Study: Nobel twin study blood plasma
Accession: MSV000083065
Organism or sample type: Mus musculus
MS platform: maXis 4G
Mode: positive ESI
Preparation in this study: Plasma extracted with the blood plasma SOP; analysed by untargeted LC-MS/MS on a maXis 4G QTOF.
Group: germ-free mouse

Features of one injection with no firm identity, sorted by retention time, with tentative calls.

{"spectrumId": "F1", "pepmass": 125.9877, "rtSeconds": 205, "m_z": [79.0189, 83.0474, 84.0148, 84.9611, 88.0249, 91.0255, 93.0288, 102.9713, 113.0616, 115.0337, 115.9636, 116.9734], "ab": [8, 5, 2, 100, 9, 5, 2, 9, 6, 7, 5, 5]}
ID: Likely inorganic or metal-containing ion. Estimated probability 0.80.

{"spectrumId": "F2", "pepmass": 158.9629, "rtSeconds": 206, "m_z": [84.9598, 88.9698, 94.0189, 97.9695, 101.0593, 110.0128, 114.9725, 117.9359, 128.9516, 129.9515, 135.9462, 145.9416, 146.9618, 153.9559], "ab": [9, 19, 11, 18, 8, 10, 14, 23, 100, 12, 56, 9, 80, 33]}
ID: Likely inorganic or metal-containing ion. Estimated probability 0.80.

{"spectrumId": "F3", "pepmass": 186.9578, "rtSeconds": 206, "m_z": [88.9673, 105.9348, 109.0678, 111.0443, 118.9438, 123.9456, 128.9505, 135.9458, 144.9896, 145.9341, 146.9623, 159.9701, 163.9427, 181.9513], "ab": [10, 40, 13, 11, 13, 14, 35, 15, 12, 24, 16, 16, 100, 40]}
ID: Likely inorganic or metal-containing ion. Estimated probability 0.80.

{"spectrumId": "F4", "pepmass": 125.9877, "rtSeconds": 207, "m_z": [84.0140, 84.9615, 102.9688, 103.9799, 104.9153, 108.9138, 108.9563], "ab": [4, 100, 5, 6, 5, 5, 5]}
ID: Likely inorganic or metal-containing ion. Estimated probability 0.80.

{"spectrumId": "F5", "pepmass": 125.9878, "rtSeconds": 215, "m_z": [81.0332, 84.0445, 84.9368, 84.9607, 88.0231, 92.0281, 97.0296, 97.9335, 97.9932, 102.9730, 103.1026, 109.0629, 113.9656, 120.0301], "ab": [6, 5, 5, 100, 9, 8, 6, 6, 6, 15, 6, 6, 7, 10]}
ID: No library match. No formula scored well.

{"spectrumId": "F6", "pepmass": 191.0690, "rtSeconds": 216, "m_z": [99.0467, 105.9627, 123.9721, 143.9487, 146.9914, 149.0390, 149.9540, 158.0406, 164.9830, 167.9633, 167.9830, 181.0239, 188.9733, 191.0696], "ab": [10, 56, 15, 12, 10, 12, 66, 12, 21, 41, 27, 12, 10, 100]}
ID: Likely inorganic or metal-containing ion. This scan alone may not settle the call. Estimated probability 0.78.

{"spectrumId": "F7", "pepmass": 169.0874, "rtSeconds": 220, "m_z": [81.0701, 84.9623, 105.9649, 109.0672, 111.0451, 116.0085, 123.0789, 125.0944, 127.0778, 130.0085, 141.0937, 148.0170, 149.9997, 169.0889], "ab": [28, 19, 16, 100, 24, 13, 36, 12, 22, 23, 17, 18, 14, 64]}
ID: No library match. No formula scored well. Losses from the precursor: CO to 141.0937, C2H2O to 127.0778, C2H4O2 to 109.0672. By mass alone: 111.0451 C6H7O2+, 81.0701 C6H9+.

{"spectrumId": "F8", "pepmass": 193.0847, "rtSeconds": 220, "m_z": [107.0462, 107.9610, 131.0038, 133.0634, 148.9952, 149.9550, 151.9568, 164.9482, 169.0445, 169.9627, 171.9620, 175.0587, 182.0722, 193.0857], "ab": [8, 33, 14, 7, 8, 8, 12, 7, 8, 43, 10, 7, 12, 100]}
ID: Likely inorganic or metal-containing ion. This scan alone may not settle the call. Estimated probability 0.78.

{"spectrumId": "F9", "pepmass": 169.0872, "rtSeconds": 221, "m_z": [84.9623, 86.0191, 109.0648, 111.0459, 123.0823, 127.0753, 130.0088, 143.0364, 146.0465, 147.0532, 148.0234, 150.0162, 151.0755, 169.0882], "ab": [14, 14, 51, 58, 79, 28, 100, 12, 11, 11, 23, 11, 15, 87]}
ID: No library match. No formula scored well. Losses from the precursor: CH2O2 to 123.0823. By mass alone: 123.0823 C8H11O+.

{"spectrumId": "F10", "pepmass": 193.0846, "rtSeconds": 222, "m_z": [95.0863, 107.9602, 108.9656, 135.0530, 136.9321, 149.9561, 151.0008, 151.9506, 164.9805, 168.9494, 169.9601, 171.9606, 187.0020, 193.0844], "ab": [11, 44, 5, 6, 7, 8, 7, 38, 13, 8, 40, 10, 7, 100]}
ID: Likely inorganic or metal-containing ion. This scan alone may not settle the call. Estimated probability 0.78.

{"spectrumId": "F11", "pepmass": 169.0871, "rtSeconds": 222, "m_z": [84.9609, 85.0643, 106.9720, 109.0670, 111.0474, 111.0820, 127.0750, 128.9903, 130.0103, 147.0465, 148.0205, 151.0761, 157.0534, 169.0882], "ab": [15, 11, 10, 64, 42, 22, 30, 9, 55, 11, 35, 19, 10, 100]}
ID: The ion is C9H13O3+. This scan alone may not settle the call. Some main peaks are unassigned, so the spectrum may be mixed.

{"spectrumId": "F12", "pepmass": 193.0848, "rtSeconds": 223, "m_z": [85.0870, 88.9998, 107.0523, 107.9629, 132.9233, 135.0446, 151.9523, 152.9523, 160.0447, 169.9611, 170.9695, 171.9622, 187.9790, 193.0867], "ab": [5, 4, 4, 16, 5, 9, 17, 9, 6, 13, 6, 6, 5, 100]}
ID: Likely inorganic or metal-containing ion. This scan alone may not settle the call. Estimated probability 0.78.

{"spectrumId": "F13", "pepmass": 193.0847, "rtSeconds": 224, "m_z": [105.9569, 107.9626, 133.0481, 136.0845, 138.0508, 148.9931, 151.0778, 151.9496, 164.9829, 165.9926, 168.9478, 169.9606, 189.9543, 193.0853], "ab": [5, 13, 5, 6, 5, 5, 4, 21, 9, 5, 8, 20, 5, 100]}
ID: Likely inorganic or metal-containing ion. This scan alone may not settle the call. Estimated probability 0.78.

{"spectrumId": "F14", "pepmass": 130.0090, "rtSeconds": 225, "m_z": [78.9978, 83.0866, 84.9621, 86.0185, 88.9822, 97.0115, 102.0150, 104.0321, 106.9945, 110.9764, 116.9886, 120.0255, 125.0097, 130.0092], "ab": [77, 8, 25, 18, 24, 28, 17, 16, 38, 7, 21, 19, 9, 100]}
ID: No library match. No formula scored well. Losses from the precursor: CO to 102.0150.

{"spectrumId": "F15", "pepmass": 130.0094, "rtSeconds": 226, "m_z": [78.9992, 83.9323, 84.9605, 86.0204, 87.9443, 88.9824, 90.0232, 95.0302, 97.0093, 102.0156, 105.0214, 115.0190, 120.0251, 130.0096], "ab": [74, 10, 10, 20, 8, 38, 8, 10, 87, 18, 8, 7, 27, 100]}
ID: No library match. No formula scored well. Losses from the precursor: CO to 102.0156, CO2 to 86.0204.

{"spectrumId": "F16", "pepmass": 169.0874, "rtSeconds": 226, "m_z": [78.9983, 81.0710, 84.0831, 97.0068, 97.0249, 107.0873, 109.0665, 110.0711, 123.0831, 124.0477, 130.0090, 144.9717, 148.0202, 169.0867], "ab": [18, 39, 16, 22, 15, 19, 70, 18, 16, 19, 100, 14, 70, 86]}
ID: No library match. No formula scored well. Losses from the precursor: CH2O2 to 123.0831, C2H4O2 to 109.0665. By mass alone: 109.0665 C7H9O+, 81.0710 C6H9+.

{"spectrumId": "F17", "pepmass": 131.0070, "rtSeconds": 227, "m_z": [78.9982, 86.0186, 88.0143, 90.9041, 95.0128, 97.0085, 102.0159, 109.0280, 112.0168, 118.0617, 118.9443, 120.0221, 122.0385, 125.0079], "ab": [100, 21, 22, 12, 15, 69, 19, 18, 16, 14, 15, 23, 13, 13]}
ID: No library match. No formula scored well.

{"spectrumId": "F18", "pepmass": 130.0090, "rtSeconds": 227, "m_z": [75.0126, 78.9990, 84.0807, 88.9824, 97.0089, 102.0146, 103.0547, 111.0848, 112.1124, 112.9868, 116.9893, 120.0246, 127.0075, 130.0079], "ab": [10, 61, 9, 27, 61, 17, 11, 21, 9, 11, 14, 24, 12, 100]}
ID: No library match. No formula scored well. Losses from the precursor: CO to 102.0146.

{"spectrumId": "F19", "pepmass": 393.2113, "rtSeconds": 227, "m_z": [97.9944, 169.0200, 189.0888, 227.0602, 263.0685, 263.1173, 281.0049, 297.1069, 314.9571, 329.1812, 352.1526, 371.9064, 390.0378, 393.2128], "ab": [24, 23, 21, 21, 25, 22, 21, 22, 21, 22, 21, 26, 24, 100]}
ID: Best ion formula, uncertain: C16H34NaO9+. This ion alone may not settle the call. Some main peaks are unassigned, so the spectrum may be mixed.

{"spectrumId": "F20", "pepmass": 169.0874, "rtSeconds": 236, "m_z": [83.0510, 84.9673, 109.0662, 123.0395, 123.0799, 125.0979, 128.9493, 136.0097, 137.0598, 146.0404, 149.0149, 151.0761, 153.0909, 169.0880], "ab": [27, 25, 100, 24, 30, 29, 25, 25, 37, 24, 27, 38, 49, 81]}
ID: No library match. No formula scored well. Losses from the precursor: CO2 to 125.0979, C2H4O2 to 109.0662. By mass alone: 109.0662 C7H9O+.

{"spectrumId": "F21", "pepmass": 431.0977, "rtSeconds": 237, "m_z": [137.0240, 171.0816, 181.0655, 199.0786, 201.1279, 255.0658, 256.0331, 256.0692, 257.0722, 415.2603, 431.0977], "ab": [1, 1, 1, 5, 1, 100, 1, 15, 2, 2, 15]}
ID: The ion is C21H19O10+. This scan alone may not settle the call.

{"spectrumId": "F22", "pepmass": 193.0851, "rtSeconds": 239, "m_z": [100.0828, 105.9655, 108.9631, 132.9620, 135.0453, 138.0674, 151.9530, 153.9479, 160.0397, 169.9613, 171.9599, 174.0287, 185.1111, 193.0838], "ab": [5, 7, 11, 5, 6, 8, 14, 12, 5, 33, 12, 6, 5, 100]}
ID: Likely inorganic or metal-containing ion. This scan alone may not settle the call. Estimated probability 0.78.

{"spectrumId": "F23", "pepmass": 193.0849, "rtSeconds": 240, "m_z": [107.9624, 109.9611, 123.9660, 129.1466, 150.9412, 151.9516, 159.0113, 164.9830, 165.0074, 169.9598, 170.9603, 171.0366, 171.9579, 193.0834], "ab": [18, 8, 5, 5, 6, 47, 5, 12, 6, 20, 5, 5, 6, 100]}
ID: Likely inorganic or metal-containing ion. This scan alone may not settle the call. Estimated probability 0.78.

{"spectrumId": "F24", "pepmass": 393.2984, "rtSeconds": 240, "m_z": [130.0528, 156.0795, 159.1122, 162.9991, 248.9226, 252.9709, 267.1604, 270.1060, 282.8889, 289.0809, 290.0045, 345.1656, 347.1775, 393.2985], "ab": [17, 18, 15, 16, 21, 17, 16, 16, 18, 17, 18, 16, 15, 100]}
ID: The ion is C22H42NaO4+. This ion alone may not settle the call. Some main peaks are unassigned, so the spectrum may be mixed.

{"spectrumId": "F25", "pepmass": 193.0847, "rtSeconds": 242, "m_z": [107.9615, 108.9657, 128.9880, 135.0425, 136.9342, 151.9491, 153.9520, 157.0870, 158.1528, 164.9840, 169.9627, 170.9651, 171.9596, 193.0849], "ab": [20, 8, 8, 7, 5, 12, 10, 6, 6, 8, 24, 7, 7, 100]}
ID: Likely inorganic or metal-containing ion. This scan alone may not settle the call. Estimated probability 0.78.

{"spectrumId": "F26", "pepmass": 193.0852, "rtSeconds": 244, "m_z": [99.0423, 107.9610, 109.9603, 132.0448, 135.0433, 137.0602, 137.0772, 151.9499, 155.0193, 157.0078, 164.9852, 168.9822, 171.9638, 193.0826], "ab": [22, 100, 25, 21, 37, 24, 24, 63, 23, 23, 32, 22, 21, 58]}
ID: Likely inorganic or metal-containing ion. This scan alone may not settle the call. Estimated probability 0.75.

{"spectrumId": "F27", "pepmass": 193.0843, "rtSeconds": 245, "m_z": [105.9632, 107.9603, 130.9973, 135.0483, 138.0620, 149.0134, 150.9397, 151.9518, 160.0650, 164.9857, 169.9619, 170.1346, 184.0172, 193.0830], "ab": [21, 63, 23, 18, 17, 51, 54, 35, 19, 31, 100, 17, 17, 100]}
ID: Likely inorganic or metal-containing ion. This scan alone may not settle the call. Estimated probability 0.78.

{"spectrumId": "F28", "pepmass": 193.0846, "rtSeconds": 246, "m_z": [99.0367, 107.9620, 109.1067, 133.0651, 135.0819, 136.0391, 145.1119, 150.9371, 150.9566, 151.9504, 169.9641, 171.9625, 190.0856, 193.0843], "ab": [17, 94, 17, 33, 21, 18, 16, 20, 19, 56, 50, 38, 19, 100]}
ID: Likely inorganic or metal-containing ion. This scan alone may not settle the call. Estimated probability 0.78.

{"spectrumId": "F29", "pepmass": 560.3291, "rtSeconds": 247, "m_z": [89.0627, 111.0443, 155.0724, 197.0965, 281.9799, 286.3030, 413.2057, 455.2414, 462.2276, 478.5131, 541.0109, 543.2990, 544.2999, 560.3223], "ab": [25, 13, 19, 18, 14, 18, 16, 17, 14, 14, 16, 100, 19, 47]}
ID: The ion is C24H50NO13+. This scan alone may not settle the call.
